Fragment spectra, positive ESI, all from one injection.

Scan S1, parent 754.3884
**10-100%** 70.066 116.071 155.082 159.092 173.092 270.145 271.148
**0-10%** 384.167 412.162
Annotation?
Tentative composition C36H52N9O9+. RT 11.5 min.
Annotated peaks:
  70.066: C4H8N+
  116.071: C5H10NO2+
  155.082: C7H11N2O2+
  159.092: C10H11N2+
  173.092: C7H13N2O3+
  270.145: C12H20N3O4+

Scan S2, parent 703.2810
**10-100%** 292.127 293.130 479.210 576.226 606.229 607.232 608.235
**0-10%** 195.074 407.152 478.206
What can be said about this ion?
Ion C32H40N8NaO9+, likely [M+Na]+ of C32H40N8O9; structure open. This scan alone may not settle the call. RT 11.6 min.
Structure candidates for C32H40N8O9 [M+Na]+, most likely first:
  0.17 NC(=O)CC(NC(=O)C1CCC(=O)N1)C(=O)NC(Cc1c[nH]c2ccccc12)C(=O)N1CCCC1C(=O)NCC(=O)N1CCCC1C(=O)O (in silico)
  0.83 something else
Annotated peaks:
  606.229: C27H33N7NaO8+

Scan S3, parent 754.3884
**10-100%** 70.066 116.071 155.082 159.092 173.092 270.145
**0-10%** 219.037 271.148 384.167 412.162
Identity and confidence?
Tentative composition C36H52N9O9+. RT 11.5 min.
Annotated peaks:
  70.066: C4H8N+
  116.071: C5H10NO2+
  155.082: C7H11N2O2+
  159.092: C10H11N2+
  173.092: C7H13N2O3+
  219.037: C5H7N4O6+
  270.145: C12H20N3O4+

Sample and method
Sample origin: Vipera
Instrument: Q Exactive HF
Preparation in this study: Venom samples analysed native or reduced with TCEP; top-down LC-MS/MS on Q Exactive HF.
Run details: treatment: native (not reduced); material: venom
Dataset: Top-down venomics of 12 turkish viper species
